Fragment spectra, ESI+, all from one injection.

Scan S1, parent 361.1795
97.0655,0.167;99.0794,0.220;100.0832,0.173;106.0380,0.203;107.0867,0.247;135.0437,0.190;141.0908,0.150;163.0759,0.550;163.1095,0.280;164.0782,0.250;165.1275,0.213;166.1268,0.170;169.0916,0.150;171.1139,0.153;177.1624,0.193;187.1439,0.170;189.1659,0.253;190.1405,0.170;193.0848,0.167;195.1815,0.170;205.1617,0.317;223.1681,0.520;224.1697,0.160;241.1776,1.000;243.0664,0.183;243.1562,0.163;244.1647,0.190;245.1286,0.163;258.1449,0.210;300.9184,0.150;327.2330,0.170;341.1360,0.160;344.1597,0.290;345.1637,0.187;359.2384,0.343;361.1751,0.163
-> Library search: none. No formula scored well. By mass alone: 107.0867 C8H11+. RT = 3.7 min

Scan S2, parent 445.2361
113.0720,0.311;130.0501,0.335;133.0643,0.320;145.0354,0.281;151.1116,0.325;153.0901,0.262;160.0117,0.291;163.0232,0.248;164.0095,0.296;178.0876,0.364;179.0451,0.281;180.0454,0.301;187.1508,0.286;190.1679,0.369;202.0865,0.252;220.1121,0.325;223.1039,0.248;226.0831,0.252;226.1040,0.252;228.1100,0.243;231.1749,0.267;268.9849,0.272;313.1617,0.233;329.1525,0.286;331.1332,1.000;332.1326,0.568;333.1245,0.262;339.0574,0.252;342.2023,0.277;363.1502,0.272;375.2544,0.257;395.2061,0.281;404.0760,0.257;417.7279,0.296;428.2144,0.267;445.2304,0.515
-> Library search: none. Candidate ion formulas, none certain: C21H37N2O6S+ 0.12. By mass alone: 130.0501 C5H8NO3+, 113.0720 C5H9N2O+. RT = 3.7 min

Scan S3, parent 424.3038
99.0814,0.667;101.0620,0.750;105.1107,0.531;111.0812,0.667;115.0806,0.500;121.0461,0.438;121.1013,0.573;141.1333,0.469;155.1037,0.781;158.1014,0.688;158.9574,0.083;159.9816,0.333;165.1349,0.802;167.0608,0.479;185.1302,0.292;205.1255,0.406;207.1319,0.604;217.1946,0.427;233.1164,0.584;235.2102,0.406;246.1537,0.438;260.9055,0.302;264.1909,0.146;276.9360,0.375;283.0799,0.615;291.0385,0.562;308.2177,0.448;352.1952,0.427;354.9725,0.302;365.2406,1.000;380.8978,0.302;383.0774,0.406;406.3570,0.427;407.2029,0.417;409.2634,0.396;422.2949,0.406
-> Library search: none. No formula scored well. By mass alone: 121.1013 C9H13+, 99.0814 C6H11O+. RT = 4.9 min

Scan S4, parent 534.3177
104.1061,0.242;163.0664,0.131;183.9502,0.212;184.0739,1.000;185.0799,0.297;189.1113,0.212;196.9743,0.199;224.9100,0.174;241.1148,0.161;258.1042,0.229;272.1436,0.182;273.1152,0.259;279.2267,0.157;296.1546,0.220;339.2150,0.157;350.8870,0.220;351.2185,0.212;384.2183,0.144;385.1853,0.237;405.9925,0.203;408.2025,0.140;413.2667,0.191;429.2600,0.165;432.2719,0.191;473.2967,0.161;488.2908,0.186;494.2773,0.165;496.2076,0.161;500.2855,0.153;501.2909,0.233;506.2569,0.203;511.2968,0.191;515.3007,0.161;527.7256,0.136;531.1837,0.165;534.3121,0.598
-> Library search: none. No formula scored well. By mass alone: 104.1061 C5H14NO+. Commonly read as 104.1061 (choline), though other structures fit. RT = 5.0 min

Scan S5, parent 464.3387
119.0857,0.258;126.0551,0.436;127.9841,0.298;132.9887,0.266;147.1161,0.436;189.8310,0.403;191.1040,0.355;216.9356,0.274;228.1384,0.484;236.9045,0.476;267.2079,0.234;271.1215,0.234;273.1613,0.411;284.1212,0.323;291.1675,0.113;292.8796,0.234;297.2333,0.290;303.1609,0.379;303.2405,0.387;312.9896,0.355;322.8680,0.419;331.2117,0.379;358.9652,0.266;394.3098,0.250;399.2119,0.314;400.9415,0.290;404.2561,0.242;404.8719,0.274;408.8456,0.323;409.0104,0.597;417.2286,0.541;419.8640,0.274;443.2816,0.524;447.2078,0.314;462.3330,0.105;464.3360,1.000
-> Ion formula probably C27H46NO5+. This scan alone may not settle the call. Some main peaks are unassigned, so the spectrum may be mixed. RT = 5.4 min

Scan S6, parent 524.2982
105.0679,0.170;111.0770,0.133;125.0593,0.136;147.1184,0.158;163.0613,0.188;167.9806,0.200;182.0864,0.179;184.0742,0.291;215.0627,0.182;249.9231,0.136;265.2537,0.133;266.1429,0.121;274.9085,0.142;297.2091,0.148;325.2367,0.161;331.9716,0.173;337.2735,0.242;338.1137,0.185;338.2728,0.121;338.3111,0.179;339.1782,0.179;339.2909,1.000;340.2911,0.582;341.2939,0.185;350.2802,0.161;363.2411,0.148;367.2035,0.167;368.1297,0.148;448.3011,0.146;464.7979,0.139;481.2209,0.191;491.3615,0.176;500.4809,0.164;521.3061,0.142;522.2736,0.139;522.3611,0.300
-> Fragment formulas: 339.2909 C21H39O3+, 337.2735 C21H37O3+, 325.2367 C19H33O4+, 163.0613 C6H11O5+. Tentatively the lipid LPS 18:1 (C24H46NO9P, [M+H]+). RT = 6.1 min

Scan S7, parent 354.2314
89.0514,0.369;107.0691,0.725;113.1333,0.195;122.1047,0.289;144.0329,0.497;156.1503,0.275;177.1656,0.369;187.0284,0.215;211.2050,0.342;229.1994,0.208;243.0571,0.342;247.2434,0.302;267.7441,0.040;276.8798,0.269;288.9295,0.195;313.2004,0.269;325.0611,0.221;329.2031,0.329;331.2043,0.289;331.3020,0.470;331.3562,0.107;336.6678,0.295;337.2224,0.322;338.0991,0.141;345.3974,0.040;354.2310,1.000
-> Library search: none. No formula scored well. By mass alone: 113.1333 C8H17+, 107.0691 C4H11O3+. RT = 6.2 min

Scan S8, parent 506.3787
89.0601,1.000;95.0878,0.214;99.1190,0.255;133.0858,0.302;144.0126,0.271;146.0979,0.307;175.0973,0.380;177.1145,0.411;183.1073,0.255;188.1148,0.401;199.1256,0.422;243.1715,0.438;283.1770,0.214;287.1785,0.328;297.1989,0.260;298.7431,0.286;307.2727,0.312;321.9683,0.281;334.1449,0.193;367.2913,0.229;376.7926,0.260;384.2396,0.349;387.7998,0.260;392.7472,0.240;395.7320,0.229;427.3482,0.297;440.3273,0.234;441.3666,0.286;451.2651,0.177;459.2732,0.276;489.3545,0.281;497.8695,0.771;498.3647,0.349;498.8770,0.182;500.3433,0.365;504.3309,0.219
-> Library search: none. No formula scored well. Precursor loses NH3 to 489.3545. By mass alone: 89.0601 C4H9O2+. Commonly read as 89.0601 (polyethylene glycol unit), though other structures fit. RT = 7.7 min

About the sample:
Organism or sample type: Homo sapiens
MS platform: maXis
Treatment: personal products resumed
Time: week 9
Clinical group: healthy
Material: skin swab, Armpit
Method: C18 positive ESI, maXis Q-TOF
Project: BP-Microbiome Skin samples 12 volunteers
